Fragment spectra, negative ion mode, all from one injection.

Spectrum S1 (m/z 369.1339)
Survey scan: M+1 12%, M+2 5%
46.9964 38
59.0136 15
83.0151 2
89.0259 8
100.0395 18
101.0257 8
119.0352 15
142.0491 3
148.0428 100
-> Candidate ion formulas, none certain: C13H25N2O8S- 0.26. Low-mass fragments fit 59.0136 C2H3O2-. tR 4.6 min.

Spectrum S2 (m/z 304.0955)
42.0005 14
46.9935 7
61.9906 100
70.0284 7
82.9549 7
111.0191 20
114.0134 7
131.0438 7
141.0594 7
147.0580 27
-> Ion formula C11H18N3O5S-; adduct and structure open. A better scan would help confirm this. Some main peaks are unassigned, so the spectrum may be mixed. tR 4.6 min.

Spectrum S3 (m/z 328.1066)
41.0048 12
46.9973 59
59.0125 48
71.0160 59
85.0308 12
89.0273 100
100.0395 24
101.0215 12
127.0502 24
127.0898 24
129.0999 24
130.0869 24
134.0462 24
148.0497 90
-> Low-mass fragments fit 85.0308 C4H5O2-, 59.0125 C2H3O2-, 41.0048 C2HO-. tR 4.6 min.

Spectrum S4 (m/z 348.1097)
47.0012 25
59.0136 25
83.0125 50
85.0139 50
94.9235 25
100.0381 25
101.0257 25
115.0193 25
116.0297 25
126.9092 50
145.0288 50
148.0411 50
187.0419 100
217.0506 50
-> Neutral losses: C8H13NO5 to 145.0288. Low-mass fragments fit 59.0136 C2H3O2-. tR 4.6 min.

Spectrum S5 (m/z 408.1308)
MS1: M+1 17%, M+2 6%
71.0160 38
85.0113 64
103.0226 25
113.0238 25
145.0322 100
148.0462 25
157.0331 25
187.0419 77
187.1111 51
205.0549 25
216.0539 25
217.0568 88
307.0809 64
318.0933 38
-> No confident match or formula. tR 4.6 min.

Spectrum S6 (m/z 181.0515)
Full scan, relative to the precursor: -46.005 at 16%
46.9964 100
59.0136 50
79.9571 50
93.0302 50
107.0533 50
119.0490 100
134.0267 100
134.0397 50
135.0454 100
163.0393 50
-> Ion formula C9H9O4-; adduct and structure open. Some main peaks are unassigned, so the spectrum may be mixed. tR 4.6 min.

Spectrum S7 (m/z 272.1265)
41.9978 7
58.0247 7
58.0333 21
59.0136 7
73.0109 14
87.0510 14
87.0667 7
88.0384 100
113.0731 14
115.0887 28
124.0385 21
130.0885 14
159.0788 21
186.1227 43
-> Tentative composition C11H18N3O5-. A better scan would help confirm this. tR 4.6 min.

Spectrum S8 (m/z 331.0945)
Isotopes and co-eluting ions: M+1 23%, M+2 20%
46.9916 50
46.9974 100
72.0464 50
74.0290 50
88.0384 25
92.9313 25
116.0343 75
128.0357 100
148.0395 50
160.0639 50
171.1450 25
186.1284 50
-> Low-mass fragments fit 116.0343 C4H6NO3-, 72.0464 C3H6NO-. tR 4.6 min.

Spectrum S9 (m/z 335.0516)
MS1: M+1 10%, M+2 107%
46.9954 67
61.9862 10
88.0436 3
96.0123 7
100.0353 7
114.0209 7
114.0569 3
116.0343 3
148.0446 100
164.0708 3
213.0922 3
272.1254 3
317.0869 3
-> Candidate ion formulas, none certain: C15H15N2O3S2- 0.21. Low-mass fragments fit 114.0209 C4H4NO3-. tR 4.6 min.

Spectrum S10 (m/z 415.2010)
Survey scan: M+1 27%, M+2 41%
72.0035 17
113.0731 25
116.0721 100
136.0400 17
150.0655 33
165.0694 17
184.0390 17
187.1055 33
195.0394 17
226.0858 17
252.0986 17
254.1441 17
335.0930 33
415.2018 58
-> Low-mass fragments fit 116.0721 C5H10NO2-, 113.0731 C5H9N2O-. tR 4.6 min.

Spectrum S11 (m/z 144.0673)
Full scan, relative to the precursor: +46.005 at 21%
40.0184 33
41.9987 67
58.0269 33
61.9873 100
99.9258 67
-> Tentative composition C6H10NO3-. (p = 0.71). tR 4.6 min.
Annotated peaks: 40.0184 C2H2N-; 41.9987 CNO-

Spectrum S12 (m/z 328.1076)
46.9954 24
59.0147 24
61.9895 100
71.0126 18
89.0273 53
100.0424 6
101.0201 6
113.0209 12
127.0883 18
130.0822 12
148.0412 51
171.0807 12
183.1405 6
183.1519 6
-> Low-mass fragments fit 71.0126 C3H3O2-, 59.0147 C2H3O2-. The spectrum may be mixed. tR 4.6 min.

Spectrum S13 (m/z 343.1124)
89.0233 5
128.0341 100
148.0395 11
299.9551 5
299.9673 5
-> Candidate ion formulas, none certain: C18H19N2O3S- 0.34. Low-mass fragments fit 89.0233 C3H5O3-. The spectrum may be mixed. tR 4.6 min.

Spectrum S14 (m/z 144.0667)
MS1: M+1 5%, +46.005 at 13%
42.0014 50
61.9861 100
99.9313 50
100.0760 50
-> Tentative composition C6H10NO3-. Some main peaks are unassigned, so the spectrum may be mixed. tR 4.6 min.

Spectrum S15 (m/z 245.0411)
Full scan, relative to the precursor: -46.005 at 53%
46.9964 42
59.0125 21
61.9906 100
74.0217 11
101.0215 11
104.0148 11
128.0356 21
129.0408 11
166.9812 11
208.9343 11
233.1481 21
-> Tentative composition C6H14O8P-. Another ion of the same compound would help confirm this. Some main peaks are unassigned, so the spectrum may be mixed. tR 4.7 min.

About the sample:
Organism: Homo sapiens
Acquired on: ABI Sciex 6600 TripleTOF
Sample: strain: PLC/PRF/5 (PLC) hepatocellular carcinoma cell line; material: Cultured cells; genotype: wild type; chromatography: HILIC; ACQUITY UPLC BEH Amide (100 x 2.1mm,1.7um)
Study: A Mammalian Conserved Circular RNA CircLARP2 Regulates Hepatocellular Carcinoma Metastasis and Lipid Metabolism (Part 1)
